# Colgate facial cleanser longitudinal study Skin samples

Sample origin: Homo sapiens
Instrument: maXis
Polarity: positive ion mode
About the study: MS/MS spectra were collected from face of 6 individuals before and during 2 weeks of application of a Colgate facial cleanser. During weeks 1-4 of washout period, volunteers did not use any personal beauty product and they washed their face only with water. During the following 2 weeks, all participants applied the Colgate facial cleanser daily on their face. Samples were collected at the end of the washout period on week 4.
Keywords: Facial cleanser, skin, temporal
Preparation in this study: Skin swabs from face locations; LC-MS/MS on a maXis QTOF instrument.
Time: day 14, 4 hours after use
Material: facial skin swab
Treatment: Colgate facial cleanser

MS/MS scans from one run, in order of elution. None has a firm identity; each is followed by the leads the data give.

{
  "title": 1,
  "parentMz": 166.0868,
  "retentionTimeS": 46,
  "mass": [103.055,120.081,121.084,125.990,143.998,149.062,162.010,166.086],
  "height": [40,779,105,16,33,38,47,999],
  "ann": ["C8H7+ (CH5NO2 lost)","C8H10N+ phenylalanine immonium","","","","","","C9H12NO2+ (precursor)"]
}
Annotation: [M+H]+ of C9H11NO2, probably Phenylalanine, NC(Cc1ccccc1)C(=O)O. A better scan would help confirm this.
Ranked candidates for C9H11NO2 [M+H]+: Phenylalanine, NC(Cc1ccccc1)C(=O)O, p=0.89; something else, p=0.11

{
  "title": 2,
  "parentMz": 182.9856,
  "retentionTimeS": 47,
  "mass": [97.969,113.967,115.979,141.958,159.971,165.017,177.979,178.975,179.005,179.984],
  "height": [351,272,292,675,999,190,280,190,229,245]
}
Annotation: Reads as inorganic or metal-containing ion.

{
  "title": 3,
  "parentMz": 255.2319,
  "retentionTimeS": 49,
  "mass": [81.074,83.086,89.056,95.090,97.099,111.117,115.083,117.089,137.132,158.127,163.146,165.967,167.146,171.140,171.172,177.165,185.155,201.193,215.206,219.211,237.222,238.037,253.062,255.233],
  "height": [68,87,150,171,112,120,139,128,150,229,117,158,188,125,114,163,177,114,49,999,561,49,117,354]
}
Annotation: Ion C16H31O2+, likely [M+H]+ of C16H30O2; structure open.

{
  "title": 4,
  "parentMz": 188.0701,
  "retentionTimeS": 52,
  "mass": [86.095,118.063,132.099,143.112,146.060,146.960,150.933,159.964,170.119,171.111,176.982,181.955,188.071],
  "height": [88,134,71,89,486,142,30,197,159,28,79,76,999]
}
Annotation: Composition C11H10NO2+; not identified further.

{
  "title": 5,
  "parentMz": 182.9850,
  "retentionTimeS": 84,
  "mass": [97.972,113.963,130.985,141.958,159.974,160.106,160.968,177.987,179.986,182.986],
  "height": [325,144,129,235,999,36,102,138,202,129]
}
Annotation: Reads as inorganic or metal-containing ion.

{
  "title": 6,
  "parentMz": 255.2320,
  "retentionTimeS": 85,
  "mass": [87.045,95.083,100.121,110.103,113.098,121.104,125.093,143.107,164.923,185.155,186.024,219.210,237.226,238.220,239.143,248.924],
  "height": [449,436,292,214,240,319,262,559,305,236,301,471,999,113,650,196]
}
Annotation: Ion C16H31O2+, likely [M+H]+ of C16H30O2; structure open. Much of the strong signal is not assigned to this ion.

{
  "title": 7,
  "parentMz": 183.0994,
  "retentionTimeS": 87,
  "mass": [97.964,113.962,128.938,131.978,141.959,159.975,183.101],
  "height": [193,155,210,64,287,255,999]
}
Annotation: Reads as inorganic or metal-containing ion. A better scan would help confirm this.

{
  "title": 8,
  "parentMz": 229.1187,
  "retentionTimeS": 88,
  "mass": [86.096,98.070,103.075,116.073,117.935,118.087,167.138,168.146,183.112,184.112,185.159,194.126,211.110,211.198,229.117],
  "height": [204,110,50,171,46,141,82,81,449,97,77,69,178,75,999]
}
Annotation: Composition C10H17N2O4+; not identified further. A better scan would help confirm this.

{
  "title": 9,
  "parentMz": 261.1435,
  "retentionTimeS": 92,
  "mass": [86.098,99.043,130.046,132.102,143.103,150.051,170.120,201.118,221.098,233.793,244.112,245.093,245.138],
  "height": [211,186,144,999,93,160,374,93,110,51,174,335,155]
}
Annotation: Precursor loses C5H7NO3 to 132.102. Fragments with one fitting formula: 86.098 C5H12N+. Possible markers: 86.098 (leucine or isoleucine immonium).

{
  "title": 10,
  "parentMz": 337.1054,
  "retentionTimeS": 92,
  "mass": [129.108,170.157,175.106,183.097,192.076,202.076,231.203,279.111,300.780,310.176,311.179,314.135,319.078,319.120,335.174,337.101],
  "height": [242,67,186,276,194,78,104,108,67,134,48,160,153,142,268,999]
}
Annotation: Tentative composition C18H18NaO5+. This ion alone may not settle the call. Much of the strong signal is not assigned to this ion.

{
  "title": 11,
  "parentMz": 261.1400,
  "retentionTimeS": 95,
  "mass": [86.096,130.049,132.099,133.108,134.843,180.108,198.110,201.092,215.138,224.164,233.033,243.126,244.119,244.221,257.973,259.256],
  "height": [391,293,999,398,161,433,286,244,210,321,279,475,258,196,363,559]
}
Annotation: Precursor loses C5H7NO3 to 132.099. Fragments with one fitting formula: 86.096 C5H12N+. Possible markers: 86.096 (leucine or isoleucine immonium).

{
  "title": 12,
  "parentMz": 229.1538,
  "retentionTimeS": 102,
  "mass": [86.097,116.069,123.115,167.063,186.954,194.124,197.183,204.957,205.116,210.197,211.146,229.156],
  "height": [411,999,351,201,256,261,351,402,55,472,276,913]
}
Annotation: Tentative composition C11H21N2O3+.

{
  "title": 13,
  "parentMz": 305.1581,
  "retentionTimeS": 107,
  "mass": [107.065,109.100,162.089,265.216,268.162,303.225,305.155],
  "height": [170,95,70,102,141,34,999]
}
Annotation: Tentative composition C12H26NaO7+. This ion alone may not settle the call.

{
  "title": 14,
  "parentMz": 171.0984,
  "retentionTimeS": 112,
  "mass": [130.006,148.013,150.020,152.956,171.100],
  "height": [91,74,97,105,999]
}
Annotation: Tentative composition C7H16NaO3+. A better scan would help confirm this.

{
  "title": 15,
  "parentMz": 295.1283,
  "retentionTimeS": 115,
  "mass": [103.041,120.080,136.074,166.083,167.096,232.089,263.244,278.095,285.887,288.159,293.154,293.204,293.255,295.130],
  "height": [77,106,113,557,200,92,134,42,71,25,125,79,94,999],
  "ann": ["","C8H10N+ (C6H9NO5 lost)","","","","","","","","","","","","C14H19N2O5+ (precursor)"]
}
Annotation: Ion C14H19N2O5+, likely [M+H]+ of C14H18N2O5; structure open.
Ranked candidates for C14H18N2O5 [M+H]+: Glutamylphenylalanine, NC(CCC(=O)NC(Cc1ccccc1)C(=O)O)C(=O)O, p=0.43; CC(=O)NC(CO)C(=O)NC(Cc1ccccc1)C(=O)O, p=0.04; 4-amino-4-[(1-carboxy-2-phenylethyl)carbamoyl]butanoic acid, NC(CCC(=O)O)C(=O)NC(Cc1ccccc1)C(=O)O, p=0.04; something else, p=0.49

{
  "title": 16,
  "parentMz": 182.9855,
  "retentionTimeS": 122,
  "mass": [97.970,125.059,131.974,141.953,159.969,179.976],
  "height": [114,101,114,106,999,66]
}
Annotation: Reads as inorganic or metal-containing ion.
